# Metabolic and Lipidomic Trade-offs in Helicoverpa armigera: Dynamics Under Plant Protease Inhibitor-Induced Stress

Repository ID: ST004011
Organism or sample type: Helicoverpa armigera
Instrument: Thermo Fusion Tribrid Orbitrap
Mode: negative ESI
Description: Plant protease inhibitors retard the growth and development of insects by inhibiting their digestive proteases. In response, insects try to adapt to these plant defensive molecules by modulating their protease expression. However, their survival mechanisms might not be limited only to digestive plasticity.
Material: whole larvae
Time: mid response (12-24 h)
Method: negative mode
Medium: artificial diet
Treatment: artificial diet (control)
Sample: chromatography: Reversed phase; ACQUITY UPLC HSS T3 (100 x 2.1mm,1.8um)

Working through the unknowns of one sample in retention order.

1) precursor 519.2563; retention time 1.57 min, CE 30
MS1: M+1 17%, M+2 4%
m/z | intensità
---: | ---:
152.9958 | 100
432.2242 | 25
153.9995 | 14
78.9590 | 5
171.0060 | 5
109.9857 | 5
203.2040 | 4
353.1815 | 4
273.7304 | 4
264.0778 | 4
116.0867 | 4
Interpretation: Probably LPS 18:3, C24H42NO9P, as [M-H]-. The selected precursor is its M+1 isotope peak.

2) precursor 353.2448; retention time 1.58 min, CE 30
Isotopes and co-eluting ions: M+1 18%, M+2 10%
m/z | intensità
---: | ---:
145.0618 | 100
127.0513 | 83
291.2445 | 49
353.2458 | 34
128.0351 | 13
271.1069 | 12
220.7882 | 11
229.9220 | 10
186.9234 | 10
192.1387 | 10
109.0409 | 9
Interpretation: Tentatively the lipid FA 14:1 amide of glutamine (C19H34N2O4, [M-H]-).

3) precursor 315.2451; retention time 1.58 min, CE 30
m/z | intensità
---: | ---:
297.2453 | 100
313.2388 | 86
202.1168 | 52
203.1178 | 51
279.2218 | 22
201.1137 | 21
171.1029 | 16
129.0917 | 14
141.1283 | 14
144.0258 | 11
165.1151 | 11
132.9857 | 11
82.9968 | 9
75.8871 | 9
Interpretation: Best ion formula, uncertain: C18H33O4-. The selected precursor is its M+2 isotope peak. The spectrum may be mixed.

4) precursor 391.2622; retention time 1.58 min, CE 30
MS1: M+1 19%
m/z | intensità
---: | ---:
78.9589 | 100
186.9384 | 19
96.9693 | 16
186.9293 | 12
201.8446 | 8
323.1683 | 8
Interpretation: Ion C20H40O5P-, likely [M-H]- of C20H41O5P; structure open.

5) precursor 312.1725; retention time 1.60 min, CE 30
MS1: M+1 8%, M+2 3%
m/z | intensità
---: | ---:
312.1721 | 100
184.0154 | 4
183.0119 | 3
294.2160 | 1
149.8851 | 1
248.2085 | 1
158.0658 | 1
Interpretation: Best ion formula, uncertain: C17H27O3S-. The selected precursor is its M+1 isotope peak.

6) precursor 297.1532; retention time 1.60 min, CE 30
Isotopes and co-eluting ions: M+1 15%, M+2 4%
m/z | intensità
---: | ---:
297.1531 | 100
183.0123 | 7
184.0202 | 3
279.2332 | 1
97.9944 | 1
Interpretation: Ion C16H25O3S-, likely [M-H]- of C16H26O3S; structure open.
Chance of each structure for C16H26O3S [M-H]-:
  4-decylbenzenesulfonic acid, CCCCCCCCCCc1ccc(S(=O)(=O)O)cc1, p=26%
  4-decan-3-ylbenzenesulfonic acid, CCCCCCCC(CC)c1ccc(S(=O)(=O)O)cc1, p=7%
  4-(7-methylnonan-3-yl)benzenesulfonic acid, CCC(C)CCCC(CC)c1ccc(S(=O)(=O)O)cc1, p=5%
  something else, p=62%

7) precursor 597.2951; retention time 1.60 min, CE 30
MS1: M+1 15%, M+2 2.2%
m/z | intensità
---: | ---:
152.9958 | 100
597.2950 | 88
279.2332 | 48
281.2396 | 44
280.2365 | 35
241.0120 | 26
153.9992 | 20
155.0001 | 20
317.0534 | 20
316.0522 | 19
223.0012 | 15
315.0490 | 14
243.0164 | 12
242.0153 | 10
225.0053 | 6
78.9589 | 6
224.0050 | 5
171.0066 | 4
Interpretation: Best ion formula, uncertain: C27H48O12P-. The selected precursor is its M+2 isotope peak.

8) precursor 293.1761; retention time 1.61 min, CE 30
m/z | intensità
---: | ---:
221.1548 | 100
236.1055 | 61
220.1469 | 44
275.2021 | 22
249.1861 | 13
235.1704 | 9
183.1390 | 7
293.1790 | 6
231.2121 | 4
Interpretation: Candidate ion formulas, none certain: C17H25O4-, score 0.91. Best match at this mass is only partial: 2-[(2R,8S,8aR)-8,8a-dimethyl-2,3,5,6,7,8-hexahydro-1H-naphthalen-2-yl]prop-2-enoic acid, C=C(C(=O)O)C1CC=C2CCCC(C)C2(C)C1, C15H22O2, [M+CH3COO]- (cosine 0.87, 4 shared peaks). The spectrum may be mixed.

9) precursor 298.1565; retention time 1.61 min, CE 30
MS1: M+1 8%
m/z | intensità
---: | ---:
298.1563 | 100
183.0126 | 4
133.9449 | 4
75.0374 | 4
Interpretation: Ion formula C16H25O3S-; adduct and structure open. The selected precursor is its M+1 isotope peak.

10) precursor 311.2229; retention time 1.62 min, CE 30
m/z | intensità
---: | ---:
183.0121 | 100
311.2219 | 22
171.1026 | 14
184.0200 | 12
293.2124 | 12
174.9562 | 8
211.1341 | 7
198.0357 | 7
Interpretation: Ion formula C18H31O4-; adduct and structure open. The spectrum may be mixed.

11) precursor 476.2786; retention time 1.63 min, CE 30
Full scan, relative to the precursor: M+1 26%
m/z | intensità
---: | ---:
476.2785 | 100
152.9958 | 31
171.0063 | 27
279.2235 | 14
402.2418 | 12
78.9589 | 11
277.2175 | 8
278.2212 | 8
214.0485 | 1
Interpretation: Best ion formula, uncertain: C23H43NO7P-. Likely class: Glycerophospholipids.

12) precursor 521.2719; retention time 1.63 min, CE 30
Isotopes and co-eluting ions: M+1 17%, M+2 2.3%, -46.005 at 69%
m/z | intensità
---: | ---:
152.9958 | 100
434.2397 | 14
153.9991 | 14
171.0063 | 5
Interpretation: Ion formula C24H43NO9P-; adduct and structure open. Likely class: Glycerophospholipids. The selected precursor is its M+1 isotope peak.

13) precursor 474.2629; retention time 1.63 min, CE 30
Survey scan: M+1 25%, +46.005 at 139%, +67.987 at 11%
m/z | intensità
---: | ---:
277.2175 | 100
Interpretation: Probably LPE 18:3, C23H42NO7P, as [M-H]-.

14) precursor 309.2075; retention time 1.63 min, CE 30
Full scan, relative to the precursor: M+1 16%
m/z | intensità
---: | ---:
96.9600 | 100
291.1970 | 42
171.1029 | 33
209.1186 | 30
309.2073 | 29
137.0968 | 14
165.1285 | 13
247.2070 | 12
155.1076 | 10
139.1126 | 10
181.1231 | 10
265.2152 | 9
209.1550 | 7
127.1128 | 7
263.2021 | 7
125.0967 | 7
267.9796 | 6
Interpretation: Neutral losses: H2O to 291.1970. Ion formula C18H29O4-; adduct and structure open.

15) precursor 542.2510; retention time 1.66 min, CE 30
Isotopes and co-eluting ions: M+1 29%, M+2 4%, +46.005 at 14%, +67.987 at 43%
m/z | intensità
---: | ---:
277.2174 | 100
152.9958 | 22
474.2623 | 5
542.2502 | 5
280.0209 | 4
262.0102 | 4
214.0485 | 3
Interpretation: Probably LPE 18:3, C23H42NO7P, as [M-H+HCOONa]-. Another ion of the same compound would help confirm this.

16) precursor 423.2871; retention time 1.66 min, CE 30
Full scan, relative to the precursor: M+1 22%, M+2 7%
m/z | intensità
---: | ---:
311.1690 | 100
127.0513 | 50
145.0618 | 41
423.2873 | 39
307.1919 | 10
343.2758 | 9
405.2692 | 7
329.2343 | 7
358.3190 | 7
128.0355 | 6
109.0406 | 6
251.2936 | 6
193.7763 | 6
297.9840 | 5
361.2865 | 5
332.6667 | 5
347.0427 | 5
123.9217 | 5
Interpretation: Ion C23H39N2O5-, likely [M-H]- of C23H40N2O5; structure open.
